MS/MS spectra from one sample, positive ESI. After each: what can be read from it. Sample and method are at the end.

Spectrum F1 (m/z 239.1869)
222.1603(999) (C12H20N3O+ (NH3 lost))
221.1171(57)
193.1225(68)
179.1067(71)
175.1121(46)
153.1023(709) (C8H13N2O+ (C4H10N2 lost))
123.0805(91) (C8H11O+)
119.0842(47)
113.0696(222)
110.0951(280)
ID: Ion formula probably C12H23N4O+. It comes off at 6.8 min.

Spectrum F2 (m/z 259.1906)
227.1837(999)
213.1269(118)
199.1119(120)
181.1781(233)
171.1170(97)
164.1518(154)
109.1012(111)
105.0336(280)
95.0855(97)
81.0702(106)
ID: Ion formula probably C14H27O4+. It comes off at 9.2 min.

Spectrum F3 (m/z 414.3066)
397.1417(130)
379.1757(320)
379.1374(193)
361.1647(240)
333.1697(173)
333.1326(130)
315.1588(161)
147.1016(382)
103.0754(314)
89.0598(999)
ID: C19H44NO8+; most likely C19H40O8 as [M+NH4]+. No structure assigned. It comes off at 5.9 min.

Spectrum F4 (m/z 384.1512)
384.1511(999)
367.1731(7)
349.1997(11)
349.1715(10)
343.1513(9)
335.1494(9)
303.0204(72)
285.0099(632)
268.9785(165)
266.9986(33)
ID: Reads as siloxane background ion. It comes off at 8.3 min.

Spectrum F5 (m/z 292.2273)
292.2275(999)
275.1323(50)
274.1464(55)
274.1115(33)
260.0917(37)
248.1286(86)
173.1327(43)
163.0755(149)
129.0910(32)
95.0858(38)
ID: Ion formula probably C18H30NO2+. It comes off at 6.4 min.

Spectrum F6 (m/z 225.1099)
225.1100(489) (C10H18NaO4+ (precursor))
180.1747(999)
179.1071(187)
165.0911(420) (C10H13O2+ (H5NaO2 lost))
137.0962(211) (C9H13O+ (CH5NaO3 lost))
123.0804(211) (C8H11O+)
121.1013(257) (C9H13+)
109.1013(305) (C8H13+)
107.0857(214) (C8H11+)
95.0856(267) (C7H11+)
ID: C10H18NaO4+; most likely C10H18O4 as [M+Na]+. No structure assigned. It comes off at 8.3 min.

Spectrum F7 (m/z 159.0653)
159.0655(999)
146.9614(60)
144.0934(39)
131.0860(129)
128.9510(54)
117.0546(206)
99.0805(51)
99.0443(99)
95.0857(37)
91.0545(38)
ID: The ion is C7H11O4+. May be an in-source fragment. It comes off at 5.0 min.

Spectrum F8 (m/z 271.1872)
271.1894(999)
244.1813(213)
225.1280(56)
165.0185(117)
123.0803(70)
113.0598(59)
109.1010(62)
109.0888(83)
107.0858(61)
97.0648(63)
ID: Formula: undetermined. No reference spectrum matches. It comes off at 8.2 min.

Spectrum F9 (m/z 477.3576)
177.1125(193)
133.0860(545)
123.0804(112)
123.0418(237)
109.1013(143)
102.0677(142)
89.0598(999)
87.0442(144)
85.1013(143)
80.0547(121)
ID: By mass alone: 133.0860 C6H13O3+, 123.0804 C8H11O+, 109.1013 C8H13+, 89.0598 C4H9O2+, 87.0442 C4H7O2+, 85.1013 C6H13+. Often a marker: 133.0860 (polyethylene glycol unit), 89.0598 (polyethylene glycol unit); isomers are possible. Formula: undetermined. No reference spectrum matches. It comes off at 11.2 min.

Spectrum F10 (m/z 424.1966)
407.1698(673) (C21H27O8+ (NH3 lost))
389.1581(999)
371.1874(254)
371.1491(520) (C21H23O6+ (2 H2O + NH3 lost))
361.1650(449) (C20H25O6+ (CH5NO2 lost))
343.1544(534) (C20H23O5+ (CH7NO3 lost))
325.1437(279) (C20H21O4+ (CH9NO4 lost))
315.1594(265) (C19H23O4+)
283.1333(235) (C18H19O3+)
173.0814(530) (C8H13O4+)
ID: C21H30NO8+; most likely C21H26O8 as [M+NH4]+. No structure assigned. It comes off at 5.9 min.

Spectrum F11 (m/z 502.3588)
205.1445(66) (C10H21O4+)
195.1225(70) (C8H19O5+)
177.1122(179) (C8H17O4+)
175.1334(133) (C9H19O3+)
161.1176(116) (C8H17O3+)
147.1017(150) (C7H15O3+)
133.0860(322) (C6H13O3+)
117.0911(364) (C6H13O2+)
103.0754(250) (C5H11O2+)
89.0598(999) (C4H9O2+)
ID: C23H52NO10+; most likely C23H48O10 as [M+NH4]+. No structure assigned. Class: Organooxygen compounds. It comes off at 6.2 min.
Ranked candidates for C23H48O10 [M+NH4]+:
  CC(CO)OCC(C)OCC(C)OCC(C)OCC(C)OCCOCCOCCOCCO (in silico) 0.09
  CC(O)COC(C)COC(C)COC(C)COC(C)COCCOCCOCCOCCO (in silico) 0.08
  something else 0.83

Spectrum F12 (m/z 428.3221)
411.2946(200) (C20H43O8+ (NH3 lost))
393.1917(235)
393.1537(275)
375.1809(221)
365.1594(198)
175.1330(347) (C9H19O3+)
161.1174(351) (C8H17O3+)
117.0911(999) (C6H13O2+)
117.0546(242) (C5H9O3+)
103.0754(889) (C5H11O2+)
ID: C20H46NO8+; most likely C20H42O8 as [M+NH4]+. No structure assigned. This scan alone may not settle the call. It comes off at 6.5 min.

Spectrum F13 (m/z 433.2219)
415.2134(786)
392.1824(760) (C21H28O7+•)
197.0784(908)
145.1008(729) (C11H13+)
123.0806(772) (C8H11O+)
123.0416(999)
121.1015(715) (C9H13+)
119.0856(732) (C9H11+)
109.0648(935) (C7H9O+)
93.0698(724) (C7H9+)
ID: Ion formula probably C24H33O7+. It comes off at 8.7 min.

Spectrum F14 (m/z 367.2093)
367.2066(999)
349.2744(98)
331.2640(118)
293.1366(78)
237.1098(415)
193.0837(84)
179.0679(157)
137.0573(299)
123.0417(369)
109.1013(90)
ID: By mass alone: 109.1013 C8H13+. Ranked ion formulas (unconfirmed): C18H32NaO6+ 0.12. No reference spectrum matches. It comes off at 10.6 min.

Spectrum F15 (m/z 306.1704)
306.1708(999) (C17H24NO4+ (precursor))
289.1192(23)
288.1250(25)
284.0243(17)
274.0441(20)
262.1813(54) (C16H24NO2+ (CO2 lost))
262.1561(19) (C16H22O3+•)
142.0483(18)
126.0555(22) (C6H8NO2+)
111.0806(16) (C7H11O+)
ID: Ion formula probably C17H24NO4+. It comes off at 0.8 min.
Ranked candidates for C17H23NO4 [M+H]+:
  benzyl 4-(2-ethoxy-2-oxoethyl)piperidine-1-carboxylate, CCOC(=O)CC1CCN(C(=O)OCc2ccccc2)CC1 0.22
  something else 0.78

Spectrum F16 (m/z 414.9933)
414.9935(507) (C18H15Cl4N2O+ (precursor))
397.1994(78)
267.1205(82)
209.0786(105)
193.0841(82)
158.9765(999) (C7H5Cl2+)
137.0574(124)
123.0804(92) (C8H11O+)
123.0417(280)
119.0856(136) (C9H11+)
ID: [M+H]+ of C18H14Cl4N2O; best candidate, uncertain: Isoconazole, Clc1ccc(C(Cn2ccnc2)OCc2c(Cl)cccc2Cl)c(Cl)c1. Class: Benzene and substituted derivatives. It comes off at 9.5 min.
Ranked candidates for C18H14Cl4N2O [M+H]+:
  Isoconazole, Clc1ccc(C(Cn2ccnc2)OCc2c(Cl)cccc2Cl)c(Cl)c1 0.56
  Miconazole, Clc1ccc(COC(Cn2ccnc2)c2ccc(Cl)cc2Cl)c(Cl)c1 0.29
  something else 0.15

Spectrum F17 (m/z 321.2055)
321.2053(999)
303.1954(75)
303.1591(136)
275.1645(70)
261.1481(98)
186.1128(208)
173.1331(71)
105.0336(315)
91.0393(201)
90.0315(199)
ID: Neutral losses: H2O to 303.1954, C2H6O to 275.1645. By mass alone: 173.1331 C13H17+, 91.0393 C3H7O3+. Formula: undetermined. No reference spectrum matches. It comes off at 9.0 min.

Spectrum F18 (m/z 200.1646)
200.1645(999) (C11H22NO2+ (precursor))
168.1380(275) (C10H18NO+ (CH4O lost))
151.1118(311) (C10H15O+ (CH7NO lost))
133.1012(639) (C10H13+ (CH9NO2 lost))
128.9509(210)
123.1170(241) (C9H15+ (C2H7NO2 lost))
109.1013(275) (C8H13+ (C3H9NO2 lost))
105.0701(229) (C8H9+ (C3H13NO2 lost))
91.0542(288) (C7H7+)
81.0701(413) (C6H9+)
ID: C11H22NO2+; most likely C11H21NO2 as [M+H]+. No structure assigned. It comes off at 6.8 min.

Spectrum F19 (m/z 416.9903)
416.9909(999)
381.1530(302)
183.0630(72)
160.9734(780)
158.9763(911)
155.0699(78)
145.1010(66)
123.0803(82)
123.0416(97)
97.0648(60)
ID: Ion formula probably C18H15Cl4N2O+. What was isolated is the M+2 isotope of that ion. It comes off at 9.5 min.

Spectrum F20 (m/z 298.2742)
284.0311(999)
282.0513(278)
267.9991(335)
141.1275(518) (C9H17O+)
123.1171(296) (C9H15+)
109.1011(306) (C8H13+)
97.1013(365) (C7H13+)
95.0856(398) (C7H11+)
83.0858(347) (C6H11+)
81.0702(505) (C6H9+)
ID: Ion formula probably C18H36NO2+. It comes off at 10.5 min.

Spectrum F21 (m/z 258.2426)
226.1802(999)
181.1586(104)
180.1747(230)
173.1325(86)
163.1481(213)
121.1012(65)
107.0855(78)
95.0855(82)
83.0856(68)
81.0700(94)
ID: The ion is C15H32NO2+. Some main peaks are unassigned, so the spectrum may be mixed. It comes off at 9.1 min.

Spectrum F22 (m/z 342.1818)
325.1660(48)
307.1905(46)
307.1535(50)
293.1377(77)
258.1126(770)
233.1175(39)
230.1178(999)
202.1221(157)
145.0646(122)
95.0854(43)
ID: Ranked ion formulas (unconfirmed): C19H24N3O3+ 0.28. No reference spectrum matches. It comes off at 8.8 min.

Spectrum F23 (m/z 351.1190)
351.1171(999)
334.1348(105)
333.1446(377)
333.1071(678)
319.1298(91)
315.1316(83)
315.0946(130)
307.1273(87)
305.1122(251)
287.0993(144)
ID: Ion formula probably C16H19N2O7+. Another ion of the same compound would help confirm this. It comes off at 2.3 min.

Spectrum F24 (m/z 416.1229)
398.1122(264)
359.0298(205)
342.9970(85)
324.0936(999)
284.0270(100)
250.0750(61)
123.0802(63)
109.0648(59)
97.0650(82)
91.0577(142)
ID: Neutral losses: H2O to 398.1122. By mass alone: 123.0802 C8H11O+, 109.0648 C7H9O+, 97.0650 C6H9O+. Formula: undetermined. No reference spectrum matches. It comes off at 9.3 min.

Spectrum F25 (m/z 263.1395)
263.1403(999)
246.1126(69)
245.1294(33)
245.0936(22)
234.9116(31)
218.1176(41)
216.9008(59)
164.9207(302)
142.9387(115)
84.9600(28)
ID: Neutral losses: NH3 to 246.1126, H2O to 245.1294, CH3NO to 218.1176. Formula: undetermined. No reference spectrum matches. It comes off at 0.7 min.

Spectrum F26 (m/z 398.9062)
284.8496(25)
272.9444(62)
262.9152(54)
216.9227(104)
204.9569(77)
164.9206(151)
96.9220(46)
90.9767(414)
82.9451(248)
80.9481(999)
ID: Reads as inorganic or metal-containing ion. It comes off at 0.6 min.

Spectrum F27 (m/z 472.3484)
437.1762(164)
205.1432(165) (C10H21O4+)
175.1332(311) (C9H19O3+)
161.1174(143) (C8H17O3+)
147.1017(365) (C7H15O3+)
117.0911(792) (C6H13O2+)
117.0546(174) (C5H9O3+)
115.0755(128) (C6H11O2+)
103.0754(347) (C5H11O2+)
89.0598(999) (C4H9O2+)
ID: Ion formula probably C22H50NO9+. It comes off at 6.6 min.

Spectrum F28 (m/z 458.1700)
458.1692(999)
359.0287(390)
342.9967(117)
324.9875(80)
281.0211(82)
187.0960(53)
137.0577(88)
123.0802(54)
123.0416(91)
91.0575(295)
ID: By mass alone: 123.0802 C8H11O+. Formula: undetermined. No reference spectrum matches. It comes off at 9.6 min.

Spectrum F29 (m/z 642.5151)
625.4889(76) (C33H69O10+ (NH3 lost))
371.1626(77)
299.2950(59) (C19H39O2+)
177.1121(200) (C8H17O4+)
133.0860(589) (C6H13O3+)
97.1012(58) (C7H13+)
89.0598(999) (C4H9O2+)
87.0441(62) (C4H7O2+)
85.1013(152) (C6H13+)
83.0858(56) (C6H11+)
ID: Tentatively CCCCCCCCCCCCCCCOCCOCCOCCOCCOCCOCCOCCOCCOCCO or a related isomer (C33H68O10, [M+NH4]+). It comes off at 11.6 min.
Ranked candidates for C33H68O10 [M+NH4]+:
  CCCCCCCCCCCCCCCOCCOCCOCCOCCOCCOCCOCCOCCOCCO 0.50
  something else 0.50

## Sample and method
Source given for the study: environmental samples
Mass spectrometer: Q Exactive
Sample: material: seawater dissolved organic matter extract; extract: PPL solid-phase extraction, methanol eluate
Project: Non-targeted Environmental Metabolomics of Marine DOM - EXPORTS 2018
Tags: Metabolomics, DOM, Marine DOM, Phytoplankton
